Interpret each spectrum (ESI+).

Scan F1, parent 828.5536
828.551 100 precursor
645.486 100
769.478 75 C43H71NaO8P+
86.095 38
146.984 21 C4H4O4P+
770.479 19
646.486 17
195.003 14 C3H9NaO6P+
504.349 8
478.330 7
371.007 7
306.175 7
761.379 7
631.886 7
Annotation?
C46H80NNaO8P+; most likely C46H80NO8P as [M+Na]+. No structure assigned. Class: Glycerophospholipids. RT 1018 s.

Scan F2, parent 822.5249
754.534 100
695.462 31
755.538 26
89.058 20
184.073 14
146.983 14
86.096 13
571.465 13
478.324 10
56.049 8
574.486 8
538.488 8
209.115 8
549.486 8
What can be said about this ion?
Unknown. RT 1019 s.

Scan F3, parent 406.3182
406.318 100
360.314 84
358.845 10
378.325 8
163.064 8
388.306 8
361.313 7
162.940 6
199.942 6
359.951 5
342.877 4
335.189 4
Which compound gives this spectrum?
Losses from the precursor: CH2O2 to 360.314. RT 1027 s.

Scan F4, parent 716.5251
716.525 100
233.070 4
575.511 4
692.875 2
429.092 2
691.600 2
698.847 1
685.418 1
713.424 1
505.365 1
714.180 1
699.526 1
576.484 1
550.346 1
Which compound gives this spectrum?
Probably PE 34:2, C39H74NO8P, as [M+H]+. RT 1031 s.

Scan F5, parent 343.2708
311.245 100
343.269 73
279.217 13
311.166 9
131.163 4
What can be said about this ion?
Ranked ion formulas (unconfirmed): C17H35N4O3+ 0.11. Losses from the precursor: CH4O to 311.245. RT 1038 s.

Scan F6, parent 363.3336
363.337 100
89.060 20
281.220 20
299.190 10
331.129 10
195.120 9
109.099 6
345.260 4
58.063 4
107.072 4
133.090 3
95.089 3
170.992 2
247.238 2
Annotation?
Best ion formula, uncertain: C21H44N2NaO+. Another ion of the same compound would help confirm this. RT 1038 s.

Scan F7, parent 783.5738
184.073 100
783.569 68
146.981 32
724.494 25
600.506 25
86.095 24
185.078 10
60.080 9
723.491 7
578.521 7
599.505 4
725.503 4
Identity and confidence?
Best ion formula, uncertain: C42H82NNaO8P+. Class: Glycerophospholipids. The selected precursor is its M+1 isotope peak. RT 1041 s.

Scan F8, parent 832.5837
832.581 100 precursor
773.508 60 C43H75NaO8P+
184.075 58 C12H10NO+
649.522 55 C43H69O4+
146.983 27 C4H4O4P+
86.096 16 C5H12N+
80.947 13
650.528 11
283.991 10
60.050 9
81.030 9
774.509 9
105.067 8
527.329 8 C30H49NaO4P+
Which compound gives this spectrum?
Best ion formula, uncertain: C46H84NNaO8P+. Class: Glycerophospholipids. RT 1044 s.

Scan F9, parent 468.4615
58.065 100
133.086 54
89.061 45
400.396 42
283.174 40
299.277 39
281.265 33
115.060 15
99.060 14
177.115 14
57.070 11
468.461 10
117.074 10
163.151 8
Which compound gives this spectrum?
Losses from the precursor: C5H8 to 400.396. RT 1048 s.

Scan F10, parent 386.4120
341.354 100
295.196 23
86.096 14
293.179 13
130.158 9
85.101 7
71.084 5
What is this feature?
Ranked ion formulas (unconfirmed): C23H52N3O+ 0.16. Losses from the precursor: C2H7N to 341.354. RT 1051 s.

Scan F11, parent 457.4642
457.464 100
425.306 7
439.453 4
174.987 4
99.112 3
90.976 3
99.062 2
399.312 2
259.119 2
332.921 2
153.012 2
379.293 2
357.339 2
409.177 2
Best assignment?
Losses from the precursor: H2O to 439.453. RT 1052 s.

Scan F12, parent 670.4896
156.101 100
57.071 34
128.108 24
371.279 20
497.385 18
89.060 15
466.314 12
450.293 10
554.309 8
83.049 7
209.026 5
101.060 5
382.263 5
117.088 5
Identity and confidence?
Unknown. RT 1053 s.

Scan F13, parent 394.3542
394.353 100 precursor
377.328 41 C21H45O5+
378.775 20
195.123 15 C8H19O5+
378.333 7
377.765 6
378.262 5
379.276 4
Annotation?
C21H48NO5+; most likely C21H44O5 as [M+NH4]+. No structure assigned. Class: Organooxygen compounds. A better scan would help confirm this. RT 1060 s.
Ranked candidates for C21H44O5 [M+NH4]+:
  2-[2-[2-(2-tridecoxyethoxy)ethoxy]ethoxy]ethanol, CCCCCCCCCCCCCOCCOCCOCCOCCO 0.12
  2-[2-[2-(2-tridecan-7-yloxyethoxy)ethoxy]ethoxy]ethanol, CCCCCCC(CCCCCC)OCCOCCOCCOCCO 0.06
  CCCCCCCCCCCC(C)OCCOCCOCCOCCO (in silico) 0.04
  something else 0.78

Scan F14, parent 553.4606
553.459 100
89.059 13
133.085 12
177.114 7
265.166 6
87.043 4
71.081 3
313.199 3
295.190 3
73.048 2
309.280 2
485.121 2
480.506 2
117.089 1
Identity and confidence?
Composition C35H62NaO3+; not identified further. Another ion of the same compound would help confirm this. RT 1063 s.

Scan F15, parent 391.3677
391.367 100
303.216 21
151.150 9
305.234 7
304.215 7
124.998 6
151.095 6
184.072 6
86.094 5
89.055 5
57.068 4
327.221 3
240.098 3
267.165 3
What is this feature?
Best ion formula, uncertain: C23H48N2NaO+. Another ion of the same compound would help confirm this. RT 1065 s.

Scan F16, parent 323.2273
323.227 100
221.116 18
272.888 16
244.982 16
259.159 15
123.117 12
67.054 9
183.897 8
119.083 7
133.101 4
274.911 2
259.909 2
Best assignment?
Unassigned. RT 1067 s.

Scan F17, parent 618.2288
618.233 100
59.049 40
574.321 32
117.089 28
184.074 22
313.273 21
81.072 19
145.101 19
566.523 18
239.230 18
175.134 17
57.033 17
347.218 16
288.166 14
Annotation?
No confident match or formula. RT 1069 s.

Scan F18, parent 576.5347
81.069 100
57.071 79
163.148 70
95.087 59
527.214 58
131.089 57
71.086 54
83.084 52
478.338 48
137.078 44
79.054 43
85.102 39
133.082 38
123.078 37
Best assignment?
Ranked ion formulas (unconfirmed): C37H70NO3+ 0.43. RT 1076 s.

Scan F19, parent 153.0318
121.005 100 C3H6O3P+
105.010 84
135.020 34 C4H8O3P+
90.995 33
88.952 32
89.020 24
75.001 22
122.951 20
84.992 19
122.968 18
77.037 16
100.933 13
54.988 13
62.989 11
Best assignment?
Best ion formula, uncertain: C4H10O4P+. RT 1081 s.

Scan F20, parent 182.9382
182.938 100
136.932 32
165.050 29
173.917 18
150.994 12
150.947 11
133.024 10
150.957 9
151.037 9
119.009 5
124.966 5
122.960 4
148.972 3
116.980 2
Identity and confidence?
Best ion formula, uncertain: C5H2ClNaO2P+. RT 1123 s.

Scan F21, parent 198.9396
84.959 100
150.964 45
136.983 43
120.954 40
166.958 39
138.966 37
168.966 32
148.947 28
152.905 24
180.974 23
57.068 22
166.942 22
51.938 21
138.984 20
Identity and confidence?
Reads as inorganic or metal-containing ion. A better scan would help confirm this. RT 1125 s.

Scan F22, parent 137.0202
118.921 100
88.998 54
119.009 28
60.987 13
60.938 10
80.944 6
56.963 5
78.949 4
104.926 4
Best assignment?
Reads as inorganic or metal-containing ion. RT 1134 s.

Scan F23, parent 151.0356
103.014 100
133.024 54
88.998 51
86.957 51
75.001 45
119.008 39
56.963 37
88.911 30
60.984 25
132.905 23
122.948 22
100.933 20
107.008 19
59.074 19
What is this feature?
Losses from the precursor: H2O to 133.024, CH4O to 119.008. RT 1151 s.

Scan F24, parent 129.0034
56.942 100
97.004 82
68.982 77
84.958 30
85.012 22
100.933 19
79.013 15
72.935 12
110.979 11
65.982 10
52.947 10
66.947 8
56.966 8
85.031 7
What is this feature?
Reads as inorganic or metal-containing ion. RT 1154 s.

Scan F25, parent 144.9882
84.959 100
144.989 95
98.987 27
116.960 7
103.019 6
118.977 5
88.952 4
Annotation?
Reads as inorganic or metal-containing ion. RT 1156 s.

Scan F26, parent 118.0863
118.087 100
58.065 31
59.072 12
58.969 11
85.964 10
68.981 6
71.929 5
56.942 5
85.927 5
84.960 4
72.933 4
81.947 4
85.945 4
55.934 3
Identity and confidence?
Composition C5H12NO2+; not identified further. RT 1184 s.

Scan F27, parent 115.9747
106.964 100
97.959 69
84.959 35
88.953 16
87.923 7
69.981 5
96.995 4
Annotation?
Reads as inorganic or metal-containing ion. RT 1191 s.

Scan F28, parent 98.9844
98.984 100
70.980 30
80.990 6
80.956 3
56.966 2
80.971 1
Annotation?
Reads as inorganic or metal-containing ion. RT 1192 s.

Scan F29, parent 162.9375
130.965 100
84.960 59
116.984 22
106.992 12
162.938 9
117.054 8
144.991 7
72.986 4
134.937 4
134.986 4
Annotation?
Reads as inorganic or metal-containing ion. RT 1196 s.

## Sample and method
Source: Mus musculus
Acquired on: 6545 Q-TOF LC/MS
Study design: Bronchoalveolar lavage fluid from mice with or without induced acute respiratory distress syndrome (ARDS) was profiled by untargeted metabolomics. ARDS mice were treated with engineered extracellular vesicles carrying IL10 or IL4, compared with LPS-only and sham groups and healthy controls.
Health: ARDS model
Material: bronchoalveolar lavage fluid
Latitude and longitude as deposited: 40.00 N, 83.02 W
Treatment: LPS ARDS plus IL10 engineered EVs
Extract: chloroform-methanol-water (1:3:1)
Title: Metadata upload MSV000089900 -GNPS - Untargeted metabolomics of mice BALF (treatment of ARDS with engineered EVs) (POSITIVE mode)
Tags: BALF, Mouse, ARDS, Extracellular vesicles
